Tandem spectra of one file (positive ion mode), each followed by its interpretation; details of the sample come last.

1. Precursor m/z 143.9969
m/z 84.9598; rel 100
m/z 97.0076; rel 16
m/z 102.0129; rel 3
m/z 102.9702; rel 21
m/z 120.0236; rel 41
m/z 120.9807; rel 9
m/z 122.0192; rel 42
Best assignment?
Reads as inorganic or metal-containing ion. This scan alone may not settle the call. Confidence 0.78. RT = 4 s

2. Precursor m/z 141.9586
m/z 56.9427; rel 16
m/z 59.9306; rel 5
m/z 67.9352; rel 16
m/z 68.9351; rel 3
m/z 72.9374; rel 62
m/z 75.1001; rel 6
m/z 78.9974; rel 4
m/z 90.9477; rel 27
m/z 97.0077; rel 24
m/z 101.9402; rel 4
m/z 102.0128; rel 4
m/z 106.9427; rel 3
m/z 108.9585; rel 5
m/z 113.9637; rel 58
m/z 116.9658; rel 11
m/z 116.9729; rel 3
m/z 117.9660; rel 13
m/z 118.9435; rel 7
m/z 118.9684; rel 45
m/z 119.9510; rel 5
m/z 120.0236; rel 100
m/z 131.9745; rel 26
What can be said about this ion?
Reads as inorganic or metal-containing ion. Confidence 0.80. RT = 4 s

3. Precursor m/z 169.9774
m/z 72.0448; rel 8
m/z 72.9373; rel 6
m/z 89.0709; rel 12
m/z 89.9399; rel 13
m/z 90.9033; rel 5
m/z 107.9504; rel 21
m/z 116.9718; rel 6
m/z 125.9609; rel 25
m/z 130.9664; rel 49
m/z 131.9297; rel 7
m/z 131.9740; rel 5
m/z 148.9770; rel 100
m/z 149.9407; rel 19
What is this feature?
Reads as inorganic or metal-containing ion. Confidence 0.80. RT = 4 s

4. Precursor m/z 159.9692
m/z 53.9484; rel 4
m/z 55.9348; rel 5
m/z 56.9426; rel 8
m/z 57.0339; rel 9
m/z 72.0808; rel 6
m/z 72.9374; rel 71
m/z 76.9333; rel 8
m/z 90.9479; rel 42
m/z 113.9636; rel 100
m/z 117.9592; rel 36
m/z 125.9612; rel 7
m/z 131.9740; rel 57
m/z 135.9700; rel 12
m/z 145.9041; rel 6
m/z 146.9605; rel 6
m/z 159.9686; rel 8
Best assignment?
Reads as inorganic or metal-containing ion. Confidence 0.80. RT = 5 s

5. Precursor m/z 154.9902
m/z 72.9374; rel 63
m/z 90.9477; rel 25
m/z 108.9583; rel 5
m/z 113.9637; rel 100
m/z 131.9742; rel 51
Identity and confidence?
Reads as inorganic or metal-containing ion. Confidence 0.80. RT = 5 s

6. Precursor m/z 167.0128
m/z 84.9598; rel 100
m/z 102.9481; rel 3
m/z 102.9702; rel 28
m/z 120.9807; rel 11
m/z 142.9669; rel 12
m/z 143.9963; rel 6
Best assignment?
Reads as inorganic or metal-containing ion. Confidence 0.80. RT = 6 s

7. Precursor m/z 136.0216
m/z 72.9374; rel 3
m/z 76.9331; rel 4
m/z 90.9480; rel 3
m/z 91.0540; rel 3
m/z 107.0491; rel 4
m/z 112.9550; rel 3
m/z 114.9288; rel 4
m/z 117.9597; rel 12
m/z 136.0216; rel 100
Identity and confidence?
Reads as inorganic or metal-containing ion. Confidence 0.80. RT = 7 s

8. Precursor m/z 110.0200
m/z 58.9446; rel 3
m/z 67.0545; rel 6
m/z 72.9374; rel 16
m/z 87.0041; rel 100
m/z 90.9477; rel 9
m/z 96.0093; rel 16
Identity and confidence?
Likely magnesium adduct ion: MgC2H4N3O+. This scan alone may not settle the call. Confidence 0.90. RT = 11 s

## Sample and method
Sample origin: Homo sapiens
Instrument: Q Exactive
Preparation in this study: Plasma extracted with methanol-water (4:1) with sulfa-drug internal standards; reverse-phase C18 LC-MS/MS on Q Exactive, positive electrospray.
Clinical group: sleep deprivation
Sampling clock time: 5:20
Material: blood plasma
Method: C18 positive mode Q Exactive
Extract: methanol-water (4:1)
Time: Visit1
Study: ONR Primary - Human-Plasma
Keywords: GNPS, metabolomics, sleep, humans
Accession: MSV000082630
